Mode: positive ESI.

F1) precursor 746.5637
55.9223	15
87.0440	81	C4H7O2+
89.0599	999	C4H9O2+
133.0862	570	C6H13O3+
177.1124	181	C8H17O4+
195.2050	18
221.1383	19
396.2763	20
496.5088	22
547.3296	22
-> Likely formula C37H76O13 ([M+NH4]+, ion C37H80NO13+). Likely class: Organooxygen compounds. tR 430 s.
Ranked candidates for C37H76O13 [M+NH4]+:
- 0.46 CCCCCCCCCCCCCOCCOCCOCCOCCOCCOCCOCCOCCOCCOCCOCCOCCO
- 0.04 CC(C)CCCCCCCCCCOCCOCCOCCOCCOCCOCCOCCOCCOCCOCCOCCOCCO
- 0.50 not listed

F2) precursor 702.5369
59.0496	20
87.0443	89	C4H7O2+
89.0599	999	C4H9O2+
107.0709	20
129.1037	17
131.0703	16
133.0861	548	C6H13O3+
134.0892	17
177.1125	174	C8H17O4+
177.8410	14
242.2061	17
325.3629	19
629.1772	17
695.3497	16
-> Tentative composition C35H76NO12+. tR 430 s.
Ranked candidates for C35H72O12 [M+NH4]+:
- 0.41 CCCCCCCCCCCCCOCCOCCOCCOCCOCCOCCOCCOCCOCCOCCOCCO
- 0.59 not listed

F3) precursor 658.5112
59.0496	40	C3H7O+
60.0870	19
87.0441	37
89.0599	999	C4H9O2+
99.0468	22
131.0704	23
133.0862	619	C6H13O3+
177.1123	158	C8H17O4+
221.1374	35
383.3996	24
425.7664	28
459.2820	41	C20H43O11+
564.0245	30
588.0475	27
-> Likely formula C33H68O11 ([M+NH4]+, ion C33H72NO11+). Likely class: Organooxygen compounds. tR 431 s.
Ranked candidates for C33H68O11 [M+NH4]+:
- 0.23 C13-Alcohol-10-ethoxylate, CCCCCCCCCCCCCOCCOCCOCCOCCOCCOCCOCCOCCOCCOCCO
- 0.20 CCCCCCCCCCCC(C)OCCOCCOCCOCCOCCOCCOCCOCCOCCOCCO
- 0.05 CC(C)CCCCCCCCCCOCCOCCOCCOCCOCCOCCOCCOCCOCCOCCO
- 0.52 not listed

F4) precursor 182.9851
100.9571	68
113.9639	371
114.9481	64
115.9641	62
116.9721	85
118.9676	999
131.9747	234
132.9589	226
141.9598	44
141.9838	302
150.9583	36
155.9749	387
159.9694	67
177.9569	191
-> Likely inorganic or metal-containing ion. tR 433 s.

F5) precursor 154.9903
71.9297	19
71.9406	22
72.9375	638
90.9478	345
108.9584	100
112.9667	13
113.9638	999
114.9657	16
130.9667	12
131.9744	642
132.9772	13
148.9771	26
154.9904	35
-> Likely inorganic or metal-containing ion. tR 434 s.

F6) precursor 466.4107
71.0498	54	C4H7O+
89.0598	914
122.1611	73
133.0861	563
164.0026	80
239.1493	999	C10H23O6+
294.3166	456
312.3255	156
437.0496	91
438.3687	81
-> Tentatively CCCCCCCCCCCCCCCOCCOCCOCCOCCOCCO or a related isomer (C25H52O6, [M+NH4]+). tR 438 s.
Ranked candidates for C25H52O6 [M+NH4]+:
- 0.62 CCCCCCCCCCCCCCCOCCOCCOCCOCCOCCO
- 0.38 not listed

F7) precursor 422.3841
83.9572	46
89.0599	540
131.8453	64
133.0860	259
155.0101	67
183.0421	107
195.1228	999	C8H19O5+
198.0608	59
268.7318	57
313.2225	57
319.0226	54
336.7741	64
-> Tentatively 2-[2-[2-(2-pentadecoxyethoxy)ethoxy]ethoxy]ethanol, CCCCCCCCCCCCCCCOCCOCCOCCOCCO or a related isomer (C23H48O5, [M+NH4]+). tR 440 s.
Ranked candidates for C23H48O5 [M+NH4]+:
- 0.66 2-[2-[2-(2-pentadecoxyethoxy)ethoxy]ethoxy]ethanol, CCCCCCCCCCCCCCCOCCOCCOCCOCCO
- 0.34 not listed

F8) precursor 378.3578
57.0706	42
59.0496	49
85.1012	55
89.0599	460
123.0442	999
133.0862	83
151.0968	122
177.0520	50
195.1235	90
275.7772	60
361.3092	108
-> Ion formula C21H48NO4+; adduct and structure open. A better scan would help confirm this. tR 440 s.

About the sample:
Species: Mus musculus
MS platform: Q Exactive
Material: caecum
Method: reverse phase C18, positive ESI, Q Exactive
Extract: methanol-water (1:1)
Data set: ABX 3D Mouse Plates 1-16
Keywords: 3DMouse
